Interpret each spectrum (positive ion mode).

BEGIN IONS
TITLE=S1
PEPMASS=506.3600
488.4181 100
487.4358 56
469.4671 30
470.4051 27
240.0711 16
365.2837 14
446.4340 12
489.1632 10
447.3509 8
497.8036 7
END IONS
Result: Ion formula probably C26H53NO6P+. This scan alone may not settle the call. Some main peaks are unassigned, so the spectrum may be mixed. Retention 502 s.

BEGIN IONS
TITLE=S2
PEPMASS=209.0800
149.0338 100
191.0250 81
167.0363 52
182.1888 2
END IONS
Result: Likely calcium adduct ion: CaC5H17N2O4+. This scan alone may not settle the call. Confidence 0.73. Retention 505 s.

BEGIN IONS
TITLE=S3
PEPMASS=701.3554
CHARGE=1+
401.2081 100 C20H34O6P+
245.0934 44 C11H18O4P+
241.0623 24 C11H14O4P+
189.0309 18 C7H10O4P+
301.1556 3
184.0731 3
345.1457 2
END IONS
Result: Ion formula probably C35H59O10P2+. Confidence 0.75. Retention 510 s.

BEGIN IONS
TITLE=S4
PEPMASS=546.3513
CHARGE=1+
146.9815 100 C2H5NaO4P+
487.2788 96 C23H45NaO7P+ (C3H9N lost)
341.3043 70 C21H41O3+
546.3525 19 precursor
363.2864 3
104.1066 2
END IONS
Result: Likely the lipid LPC 18:0 (C26H54NO7P, [M+Na]+). Confidence 0.74. Retention 519 s.

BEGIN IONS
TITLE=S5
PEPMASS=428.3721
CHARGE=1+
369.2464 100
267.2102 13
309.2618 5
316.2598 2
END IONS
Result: Ion formula probably C25H50NO4+. Some main peaks are unassigned, so the spectrum may be mixed. Retention 521 s.

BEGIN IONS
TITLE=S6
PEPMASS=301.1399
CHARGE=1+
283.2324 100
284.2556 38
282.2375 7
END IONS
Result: Ion formula C16H22NaO4+; adduct and structure open. Another ion of the same compound would help confirm this. Some main peaks are unassigned, so the spectrum may be mixed. Retention 524 s.

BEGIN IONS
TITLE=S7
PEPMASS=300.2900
300.2888 100 precursor
283.2627 46 C18H35O2+ (NH3 lost)
282.2787 11 C18H36NO+ (H2O lost)
239.2365 6 C16H31O+ (C2H7NO lost)
95.0851 3 C7H11+
109.1008 3 C8H13+
123.1166 2
137.1324 1
97.1007 1
END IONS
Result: [M+H]+ of C18H37NO2; probably Palmitoylethanolamide, CCCCCCCCCCCCCCCC(=O)NCCO or a near isomer. Confidence 0.74. Retention 526 s.
Possible structures for C18H37NO2 [M+H]+ (probability): Palmitoylethanolamide, CCCCCCCCCCCCCCCC(=O)NCCO: 0.74 | 2-aminoethyl hexadecanoate, CCCCCCCCCCCCCCCC(=O)OCCN: 0.04 | something else: 0.22

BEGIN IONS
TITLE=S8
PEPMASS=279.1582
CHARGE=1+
149.0229 100 C8H5O3+
95.0853 5 C7H11+
109.1018 2
123.1158 2
END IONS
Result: Tentatively Dibutyl phthalate, CCCCOC(=O)c1ccccc1C(=O)OCCCC or a related isomer (C16H22O4, [M+H]+). Confidence 0.52. Retention 527 s.
Possible structures for C16H22O4 [M+H]+ (probability): Dibutyl phthalate, CCCCOC(=O)c1ccccc1C(=O)OCCCC: 0.52 | Diisobutyl phthalate, CC(C)COC(=O)c1ccccc1C(=O)OCC(C)C: 0.07 | MEHP, CCCCC(CC)COC(=O)c1ccccc1C(=O)O: 0.05 | something else: 0.36

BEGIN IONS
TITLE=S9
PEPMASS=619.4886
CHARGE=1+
619.4890 100 precursor
339.2500 69 C18H36NaO4+
338.2369 4
337.2349 3 C18H34NaO4+
340.2534 3
321.2102 2
187.0059 2
172.9903 2
END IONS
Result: Ion formula probably C36H68NaO6+. Confidence 0.61. Retention 532 s.

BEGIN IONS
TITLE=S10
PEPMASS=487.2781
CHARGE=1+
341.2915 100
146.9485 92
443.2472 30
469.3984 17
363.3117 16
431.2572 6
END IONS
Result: Ion formula probably C23H45NaO7P+. This scan alone may not settle the call. Retention 545 s.

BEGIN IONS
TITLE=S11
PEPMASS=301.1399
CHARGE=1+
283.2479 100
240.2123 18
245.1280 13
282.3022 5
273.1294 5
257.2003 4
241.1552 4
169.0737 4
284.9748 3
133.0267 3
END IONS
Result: Ion formula probably C16H22NaO4+. This scan alone may not settle the call. Retention 546 s.

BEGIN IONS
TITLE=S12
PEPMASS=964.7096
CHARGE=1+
133.0855 100 C6H13O3+
177.1116 28 C8H17O4+
117.0906 18 C6H13O2+
97.1007 8 C7H13+
131.0697 8 C6H11O3+
111.1164 5 C8H15+
175.0957 4
221.1378 3
135.1012 3
113.0592 2
END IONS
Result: Ion C48H102NO17+, likely [M+NH4]+ of C48H98O17; structure open. Confidence 0.83. Retention 550 s.
Possible structures for C48H98O17 [M+NH4]+ (probability): CCCCCCCCCCCCCCCCOCCOCCOCCOCCOCCOCCOCCOCCOCCOCCOCCOCCOCCOCCOCCOCCO: 0.47 | something else: 0.53

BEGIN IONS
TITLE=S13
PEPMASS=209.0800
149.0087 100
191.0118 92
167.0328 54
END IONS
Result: Ion formula probably C11H13O4+. This scan alone may not settle the call. Some main peaks are unassigned, so the spectrum may be mixed. Retention 551 s.

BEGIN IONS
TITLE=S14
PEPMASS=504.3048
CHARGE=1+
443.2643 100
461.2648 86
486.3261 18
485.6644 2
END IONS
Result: Ion formula C23H48NNaO7P+; adduct and structure open. This scan alone may not settle the call. Some main peaks are unassigned, so the spectrum may be mixed. Retention 559 s.

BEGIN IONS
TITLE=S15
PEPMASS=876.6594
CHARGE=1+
133.0856 100 C6H13O3+
177.1117 28 C8H17O4+
117.0906 15 C6H13O2+
97.1007 8 C7H13+
131.0700 7 C6H11O3+
111.1165 5 C8H15+
175.0957 4
135.1010 3
221.1376 2
END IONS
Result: Ion C44H94NO15+, likely [M+NH4]+ of C44H90O15; structure open. Confidence 0.84. Retention 562 s.
Possible structures for C44H90O15 [M+NH4]+ (probability): CCCCCCCCCCCCCCCCOCCOCCOCCOCCOCCOCCOCCOCCOCCOCCOCCOCCOCCOCCO: 0.48 | something else: 0.52

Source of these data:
Organism or sample type: Homo sapiens
Acquired on: LTQ Velos ETD
Study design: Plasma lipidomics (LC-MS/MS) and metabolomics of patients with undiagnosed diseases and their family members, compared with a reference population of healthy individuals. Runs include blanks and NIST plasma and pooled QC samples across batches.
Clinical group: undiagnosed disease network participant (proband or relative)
Method: LC-MS/MS lipidomics, positive mode
Material: blood plasma
Data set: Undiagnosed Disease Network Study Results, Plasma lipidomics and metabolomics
